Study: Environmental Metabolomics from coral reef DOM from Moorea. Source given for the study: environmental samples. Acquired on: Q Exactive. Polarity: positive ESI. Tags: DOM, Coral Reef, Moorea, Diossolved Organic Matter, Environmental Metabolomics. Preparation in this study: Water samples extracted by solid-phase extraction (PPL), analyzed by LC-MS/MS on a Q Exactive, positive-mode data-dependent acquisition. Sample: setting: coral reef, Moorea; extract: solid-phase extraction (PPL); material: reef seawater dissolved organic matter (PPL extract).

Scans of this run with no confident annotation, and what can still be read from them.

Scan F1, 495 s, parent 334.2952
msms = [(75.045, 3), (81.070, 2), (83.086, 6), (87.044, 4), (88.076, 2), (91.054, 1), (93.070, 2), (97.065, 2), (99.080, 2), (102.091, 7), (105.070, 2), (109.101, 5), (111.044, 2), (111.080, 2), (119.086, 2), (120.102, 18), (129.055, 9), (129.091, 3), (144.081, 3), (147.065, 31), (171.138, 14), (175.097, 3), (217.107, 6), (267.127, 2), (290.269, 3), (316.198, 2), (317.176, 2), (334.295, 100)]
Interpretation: Ion formula probably C18H40NO4+. Confidence 0.57.
Peaks:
m/z 334.295 C18H40NO4+ precursor
m/z 290.269 C16H36NO3+ (loss of C2H4O)
m/z 175.097 C8H15O4+
m/z 171.138 C10H19O2+
m/z 147.065 C6H11O4+
m/z 129.091 C7H13O2+
m/z 129.055 C6H9O3+
m/z 120.102 C5H14NO2+
m/z 119.086 C9H11+
m/z 111.080 C7H11O+
m/z 111.044 C6H7O2+
m/z 109.101 C8H13+
m/z 105.070 C8H9+
m/z 102.091 C5H12NO+
m/z 99.080 C6H11O+
m/z 97.065 C6H9O+
m/z 93.070 C7H9+
m/z 88.076 C4H10NO+
m/z 87.044 C4H7O2+
m/z 83.086 C6H11+
m/z 81.070 C6H9+
m/z 75.045 C3H7O2+
Candidates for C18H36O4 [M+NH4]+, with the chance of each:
9,18-dihydroxyoctadecanoic acid, O=C(O)CCCCCCCC(O)CCCCCCCCCO, p=13%
10,18-dihydroxyoctadecanoic acid, O=C(O)CCCCCCCCC(O)CCCCCCCCO, p=6%
other, p=81%

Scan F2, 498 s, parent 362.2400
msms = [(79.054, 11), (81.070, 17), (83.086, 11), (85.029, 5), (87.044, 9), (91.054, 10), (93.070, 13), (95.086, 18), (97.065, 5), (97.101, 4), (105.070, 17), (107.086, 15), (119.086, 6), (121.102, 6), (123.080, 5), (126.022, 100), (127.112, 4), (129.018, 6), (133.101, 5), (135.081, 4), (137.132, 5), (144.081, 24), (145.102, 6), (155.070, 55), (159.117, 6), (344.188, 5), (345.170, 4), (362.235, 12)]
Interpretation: Fragments with one fitting formula: 159.117 C12H15+, 155.070 C8H11O3+, 145.102 C11H13+, 144.081 C10H10N+, 133.101 C10H13+, 123.080 C8H11O+, 121.102 C9H13+, 119.086 C9H11+, 107.086 C8H11+, 105.070 C8H9+, 97.065 C6H9O+, 95.086 C7H11+, 93.070 C7H9+, 91.054 C7H7+, 87.044 C4H7O2+, 83.086 C6H11+, 81.070 C6H9+, 79.054 C6H7+. Formula: undetermined. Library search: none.

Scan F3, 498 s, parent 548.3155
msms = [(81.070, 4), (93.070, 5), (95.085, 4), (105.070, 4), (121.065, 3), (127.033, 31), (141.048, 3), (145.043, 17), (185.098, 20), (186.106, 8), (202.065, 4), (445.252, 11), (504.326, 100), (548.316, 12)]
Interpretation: Neutral losses: CO2 to 504.326. Fragments with one fitting formula: 93.070 C7H9+. Ranked ion formulas (unconfirmed): C29H46N3O5S+ (score 0.34, explains 100%). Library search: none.
